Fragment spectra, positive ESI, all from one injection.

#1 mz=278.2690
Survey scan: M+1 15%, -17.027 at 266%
57.0702;365[C4H9+] 59.0495;999[C3H7O+] 71.0859;339[C5H11+] 85.1016;273[C6H13+] 103.0758;764[C5H11O2+] 121.0863;124[C5H13O3+] 144.9277;26 149.0238;73 201.0467;32 219.0573;58
Tentatively 1-[2-(2-methoxyethoxy)ethoxy]decane, CCCCCCCCCCOCCOCCOC or a related isomer (C15H32O3, [M+NH4]+). Estimated probability 0.52. Elutes at 455 s. Energy setting: 35.
Possible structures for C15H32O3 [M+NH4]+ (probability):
52% 1-[2-(2-methoxyethoxy)ethoxy]decane, CCCCCCCCCCOCCOCCOC
4% 2-(1-decoxypropan-2-yloxy)ethanol, CCCCCCCCCCOCC(C)OCCO
44% something else

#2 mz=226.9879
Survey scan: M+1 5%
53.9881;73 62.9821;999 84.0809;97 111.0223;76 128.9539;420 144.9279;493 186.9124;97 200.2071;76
Reads as salt cluster ion (C4H7O5Na4+). A better scan would help confirm this. Estimated probability 0.95. Elutes at 456 s. Energy setting: 35.

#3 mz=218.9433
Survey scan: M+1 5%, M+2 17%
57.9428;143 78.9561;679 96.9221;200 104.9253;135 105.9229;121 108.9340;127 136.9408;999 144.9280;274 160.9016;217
Likely inorganic or metal-containing ion. Estimated probability 0.80. Elutes at 456 s. Energy setting: 35.

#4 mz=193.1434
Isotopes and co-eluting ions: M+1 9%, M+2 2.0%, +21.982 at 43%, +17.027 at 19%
57.0338;55[C3H5O+] 59.0495;999[C3H7O+] 79.0827;31 85.0250;34
C9H21O4+; most likely C9H20O4 as [M+H]+. No structure assigned. Estimated probability 0.80. Elutes at 456 s. Energy setting: 35.
Possible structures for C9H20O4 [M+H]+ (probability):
30% 2-[2-(2-hydroxypropoxy)propoxy]propan-1-ol, CC(O)COC(C)COC(C)CO
6% 2-[2-(3-hydroxypropoxy)propoxy]propan-1-ol, CC(CO)OCC(C)OCCCO
3% 1-[2-(2-hydroxypropoxy)propoxy]propan-2-ol, CC(O)COCC(C)OCC(C)O
61% something else

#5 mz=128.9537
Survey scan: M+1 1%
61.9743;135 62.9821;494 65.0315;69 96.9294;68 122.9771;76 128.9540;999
Likely inorganic or metal-containing ion. Estimated probability 0.65. Elutes at 457 s. Energy setting: 35.

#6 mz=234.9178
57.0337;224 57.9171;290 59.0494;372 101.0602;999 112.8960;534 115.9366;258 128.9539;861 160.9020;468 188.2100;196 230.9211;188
Likely inorganic or metal-containing ion. A better scan would help confirm this. Estimated probability 0.78. The spectrum may be mixed. Elutes at 458 s. Energy setting: 35.

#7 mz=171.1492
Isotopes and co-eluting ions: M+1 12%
55.0545;284[C4H7+] 72.0448;999[C3H6NO+ (C6H13N lost)] 81.9369;158 83.0858;256[C6H11+ (C3H8N2O lost)] 89.0712;418[C3H9N2O+ (C6H10 lost)] 107.9561;157 171.1497;415[C9H19N2O+ precursor]
C9H19N2O+; most likely C9H18N2O as [M+H]+. No structure assigned. Estimated probability 0.88. Elutes at 458 s. Energy setting: 35.
Possible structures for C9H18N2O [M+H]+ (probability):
14% 3-Cyclohexyl-1,1-dimethylurea, CN(C)C(=O)NC1CCCCC1
86% something else

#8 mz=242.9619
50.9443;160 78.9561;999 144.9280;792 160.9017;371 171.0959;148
Likely inorganic or metal-containing ion. Estimated probability 0.80. The spectrum may be mixed. Elutes at 458 s. Energy setting: 35.

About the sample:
Source: Vibrio cholerae
Instrument: Thermo Fusion Orbitrap
Study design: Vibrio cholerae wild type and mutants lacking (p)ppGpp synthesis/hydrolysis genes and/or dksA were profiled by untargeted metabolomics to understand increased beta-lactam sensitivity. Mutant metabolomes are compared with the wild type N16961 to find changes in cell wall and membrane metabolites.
Method: hilic pos
Strain: N16961 background
Material: bacterial cells
Project: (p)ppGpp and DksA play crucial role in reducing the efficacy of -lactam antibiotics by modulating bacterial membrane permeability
